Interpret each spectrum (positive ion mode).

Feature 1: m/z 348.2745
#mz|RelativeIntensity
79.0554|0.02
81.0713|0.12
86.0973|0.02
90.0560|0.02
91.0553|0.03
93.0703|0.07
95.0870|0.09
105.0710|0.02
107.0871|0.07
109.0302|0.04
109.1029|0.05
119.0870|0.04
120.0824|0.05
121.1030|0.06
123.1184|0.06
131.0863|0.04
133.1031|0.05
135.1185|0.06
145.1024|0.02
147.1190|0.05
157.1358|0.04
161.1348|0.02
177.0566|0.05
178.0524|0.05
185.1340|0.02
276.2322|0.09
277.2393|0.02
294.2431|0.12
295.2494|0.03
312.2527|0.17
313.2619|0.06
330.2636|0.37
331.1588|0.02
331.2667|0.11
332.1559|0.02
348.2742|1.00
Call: Ion formula C18H38NO5+; adduct and structure open. This scan alone may not settle the call. Retention time: 2.6 min.

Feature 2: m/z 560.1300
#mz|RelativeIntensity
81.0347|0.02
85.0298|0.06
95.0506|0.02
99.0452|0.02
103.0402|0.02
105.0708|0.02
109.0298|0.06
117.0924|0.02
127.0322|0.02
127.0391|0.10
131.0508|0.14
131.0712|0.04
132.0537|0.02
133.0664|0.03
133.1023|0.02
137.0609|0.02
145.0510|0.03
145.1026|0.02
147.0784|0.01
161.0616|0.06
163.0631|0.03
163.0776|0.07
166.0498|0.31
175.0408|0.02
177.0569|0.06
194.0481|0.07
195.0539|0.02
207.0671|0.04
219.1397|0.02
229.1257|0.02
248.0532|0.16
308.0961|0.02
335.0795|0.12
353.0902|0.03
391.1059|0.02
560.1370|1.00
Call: By mass alone: 145.1026 C11H13+, 137.0609 C8H9O2+, 133.1023 C10H13+, 131.0712 C6H11O3+, 117.0924 C6H13O2+, 105.0708 C8H9+, 103.0402 C4H7O3+, 99.0452 C5H7O2+, 81.0347 C5H5O+. Retention time: 2.8 min.

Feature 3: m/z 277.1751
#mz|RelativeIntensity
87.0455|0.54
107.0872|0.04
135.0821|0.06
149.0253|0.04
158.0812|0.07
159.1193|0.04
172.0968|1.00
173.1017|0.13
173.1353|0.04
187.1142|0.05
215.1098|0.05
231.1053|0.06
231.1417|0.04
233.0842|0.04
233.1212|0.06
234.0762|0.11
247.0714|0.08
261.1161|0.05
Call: Ion formula probably C12H25N2O5+. This scan alone may not settle the call. Retention time: 2.9 min.
Peaks: 158.0812 = C7H12NO3+ | 172.0968 = C8H14NO3+

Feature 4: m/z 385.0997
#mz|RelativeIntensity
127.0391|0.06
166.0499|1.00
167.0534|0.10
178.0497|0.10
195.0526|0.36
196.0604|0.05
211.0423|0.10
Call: Tentative formulas, best first: C15H21N4O4S2+ (91% of fragment height). Retention time: 2.8 min.

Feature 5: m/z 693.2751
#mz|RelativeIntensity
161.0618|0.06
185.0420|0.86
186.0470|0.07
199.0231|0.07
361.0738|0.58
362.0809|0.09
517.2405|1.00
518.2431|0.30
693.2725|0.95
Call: Ion formula probably C32H46NaO15+. Retention time: 3.1 min.
Peaks: 185.0420 = C6H10NaO5+ | 199.0231 = C6H8NaO6+ | 517.2405 = C26H38NaO9+ | 693.2725 = C32H46NaO15+ precursor

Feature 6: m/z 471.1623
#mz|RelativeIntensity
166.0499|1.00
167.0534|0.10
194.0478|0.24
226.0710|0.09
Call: Ion formula probably C20H32KO10+. Another ion of the same compound would help confirm this. Much of the strong signal is not assigned to this ion. Retention time: 2.6 min.

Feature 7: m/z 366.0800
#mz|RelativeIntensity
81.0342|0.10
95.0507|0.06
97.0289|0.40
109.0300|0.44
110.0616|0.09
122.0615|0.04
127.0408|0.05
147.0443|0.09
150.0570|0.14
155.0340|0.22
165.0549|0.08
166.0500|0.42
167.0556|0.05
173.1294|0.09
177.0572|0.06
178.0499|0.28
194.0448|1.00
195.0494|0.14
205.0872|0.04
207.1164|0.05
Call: By mass alone: 97.0289 C5H5O2+, 81.0342 C5H5O+. Tentative formulas, best first: C17H17FNO5S+ (90% of fragment height). Retention time: 2.5 min.

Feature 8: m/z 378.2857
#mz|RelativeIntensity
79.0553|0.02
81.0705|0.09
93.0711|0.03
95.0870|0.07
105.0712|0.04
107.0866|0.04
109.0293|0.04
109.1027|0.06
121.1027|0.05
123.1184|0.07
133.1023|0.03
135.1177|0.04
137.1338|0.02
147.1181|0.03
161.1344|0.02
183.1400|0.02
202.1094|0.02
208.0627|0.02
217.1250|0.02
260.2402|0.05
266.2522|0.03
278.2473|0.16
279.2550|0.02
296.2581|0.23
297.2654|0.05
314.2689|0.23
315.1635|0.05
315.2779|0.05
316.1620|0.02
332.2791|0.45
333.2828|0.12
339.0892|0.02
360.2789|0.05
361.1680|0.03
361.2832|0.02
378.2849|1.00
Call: Tentative formulas, best first: C19H40NO6+ (52% of fragment height). If right, neutral C19H39NO6, [M+H]+. Under C19H40NO6+: peaks explained: 332.2791 C18H38NO4+, 314.2689 C18H36NO3+, 296.2581 C18H34NO2+, 147.1181 C11H15+, 137.1338 C10H17+, 135.1177 C10H15+, 133.1023 C10H13+, 109.0293 C6H5O2+, 107.0866 C8H11+, 105.0712 C8H9+, 93.0711 C7H9+, 81.0705 C6H9+, 79.0553 C6H7+. Retention time: 3.1 min.

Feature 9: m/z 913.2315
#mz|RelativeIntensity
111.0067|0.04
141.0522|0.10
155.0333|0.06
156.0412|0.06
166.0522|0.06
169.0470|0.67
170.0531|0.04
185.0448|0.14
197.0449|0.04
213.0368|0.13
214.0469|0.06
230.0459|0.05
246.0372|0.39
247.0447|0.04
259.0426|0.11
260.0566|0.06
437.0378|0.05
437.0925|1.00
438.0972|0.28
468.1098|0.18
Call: Likely formula C18H23NO12 ([2M+Na]+, ion C36H46N2NaO24+). Another ion of the same compound would help confirm this. Retention time: 2.7 min.
Peaks: 111.0067 = C3H4NaO3+ | 185.0448 = C8H9O5+ | 197.0449 = C9H9O5+ | 230.0459 = C12H8NO4+ | 246.0372 = C10H9NNaO5+ | 260.0566 = C13H10NO5+

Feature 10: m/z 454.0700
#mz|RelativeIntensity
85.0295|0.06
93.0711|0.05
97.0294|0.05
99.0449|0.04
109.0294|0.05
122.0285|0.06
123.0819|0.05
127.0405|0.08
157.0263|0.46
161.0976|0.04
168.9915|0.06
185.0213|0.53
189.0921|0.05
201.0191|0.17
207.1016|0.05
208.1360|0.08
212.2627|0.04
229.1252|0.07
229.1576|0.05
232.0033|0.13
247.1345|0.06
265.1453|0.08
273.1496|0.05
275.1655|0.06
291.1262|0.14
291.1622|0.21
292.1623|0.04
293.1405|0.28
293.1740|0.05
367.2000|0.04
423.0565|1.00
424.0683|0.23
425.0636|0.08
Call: By mass alone: 109.0294 C6H5O2+, 97.0294 C5H5O2+, 93.0711 C7H9+, 85.0295 C4H5O2+. Retention time: 2.8 min.

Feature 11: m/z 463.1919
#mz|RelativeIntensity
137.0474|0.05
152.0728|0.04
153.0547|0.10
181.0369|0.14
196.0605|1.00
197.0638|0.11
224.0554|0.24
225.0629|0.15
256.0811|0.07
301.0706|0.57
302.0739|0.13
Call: Likely formula C19H27NO11 ([M+NH4]+, ion C19H31N2O11+). Retention time: 2.2 min.
Peaks: 153.0547 = C8H9O3+ | 181.0369 = C8H7NO4+• | 196.0605 = C9H10NO4+ | 224.0554 = C10H10NO5+ | 225.0629 = C10H11NO5+• | 256.0811 = C11H14NO6+ | 301.0706 = C16H13O6+

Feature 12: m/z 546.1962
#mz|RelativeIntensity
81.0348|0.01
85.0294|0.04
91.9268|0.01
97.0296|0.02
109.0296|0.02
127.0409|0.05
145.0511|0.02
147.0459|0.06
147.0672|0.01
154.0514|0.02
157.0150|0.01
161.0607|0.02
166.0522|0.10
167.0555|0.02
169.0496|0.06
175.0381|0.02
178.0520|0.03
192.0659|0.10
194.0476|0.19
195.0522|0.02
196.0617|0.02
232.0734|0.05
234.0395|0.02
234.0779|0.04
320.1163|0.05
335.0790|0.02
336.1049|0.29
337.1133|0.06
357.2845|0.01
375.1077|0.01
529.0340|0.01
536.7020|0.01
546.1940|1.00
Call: By mass alone: 109.0296 C6H5O2+, 97.0296 C5H5O2+, 85.0294 C4H5O2+. Retention time: 2.5 min.

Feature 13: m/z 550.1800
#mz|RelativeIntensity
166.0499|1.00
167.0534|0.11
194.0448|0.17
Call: Ion formula probably C22H32NO15+. This scan alone may not settle the call. Retention time: 2.2 min.
Peaks: 166.0499 = C8H8NO3+ | 194.0448 = C9H8NO4+

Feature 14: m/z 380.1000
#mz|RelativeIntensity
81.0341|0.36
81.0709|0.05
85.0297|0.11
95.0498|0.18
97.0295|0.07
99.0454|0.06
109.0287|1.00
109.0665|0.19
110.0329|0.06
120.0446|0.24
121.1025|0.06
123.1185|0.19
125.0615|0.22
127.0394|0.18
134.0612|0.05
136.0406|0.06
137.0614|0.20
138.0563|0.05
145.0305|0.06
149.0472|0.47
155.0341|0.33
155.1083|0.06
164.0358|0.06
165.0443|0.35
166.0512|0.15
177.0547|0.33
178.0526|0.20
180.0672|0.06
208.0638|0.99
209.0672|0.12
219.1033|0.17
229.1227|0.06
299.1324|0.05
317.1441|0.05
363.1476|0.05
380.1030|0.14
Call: By mass alone: 138.0563 C7H8NO2+, 121.1025 C9H13+, 97.0295 C5H5O2+, 95.0498 C6H7O+, 81.0709 C6H9+, 81.0341 C5H5O+. Retention time: 2.8 min.

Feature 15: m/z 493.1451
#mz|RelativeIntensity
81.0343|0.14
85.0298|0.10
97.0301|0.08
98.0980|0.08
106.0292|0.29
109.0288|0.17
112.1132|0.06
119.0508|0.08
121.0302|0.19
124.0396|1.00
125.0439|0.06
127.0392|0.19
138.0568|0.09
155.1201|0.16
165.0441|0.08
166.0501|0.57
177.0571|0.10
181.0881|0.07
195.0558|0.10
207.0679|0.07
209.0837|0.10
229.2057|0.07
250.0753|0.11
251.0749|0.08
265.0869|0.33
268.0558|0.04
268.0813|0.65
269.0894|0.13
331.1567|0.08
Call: By mass alone: 112.1132 C7H14N+, 81.0343 C5H5O+. Retention time: 3.0 min.

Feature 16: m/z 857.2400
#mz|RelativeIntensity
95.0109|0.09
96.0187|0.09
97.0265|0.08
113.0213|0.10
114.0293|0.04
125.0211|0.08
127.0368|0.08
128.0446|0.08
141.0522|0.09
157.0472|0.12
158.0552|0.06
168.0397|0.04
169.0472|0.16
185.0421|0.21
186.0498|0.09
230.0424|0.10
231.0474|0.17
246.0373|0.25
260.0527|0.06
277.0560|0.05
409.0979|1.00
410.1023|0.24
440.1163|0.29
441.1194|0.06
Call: Ion formula probably C34H46N2NaO22+. Retention time: 2.4 min.
Structure candidates for C17H23NO11 [2M+Na]+, most likely first: 0.30 HDM2BOA-glucoside, COc1ccc2c(c1OC)OC(OC1OC(CO)C(O)C(O)C1O)C(=O)N2OC | 0.70 other
Peaks: 95.0109 = C3H4NaO2+ | 97.0265 = C3H6NaO2+ | 113.0213 = C3H6NaO3+ | 125.0211 = C4H6NaO3+ | 127.0368 = C4H8NaO3+ | 141.0522 = C5H10NaO3+ | 157.0472 = C5H10NaO4+ | 230.0424 = C10H9NNaO4+ | 246.0373 = C10H9NNaO5+ | 260.0527 = C11H11NNaO5+ | 277.0560 = C10H13O9+

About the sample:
Species: Zea mays
Acquired on: Q-Exactive
Run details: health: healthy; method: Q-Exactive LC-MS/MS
Study: 3D-Maize I
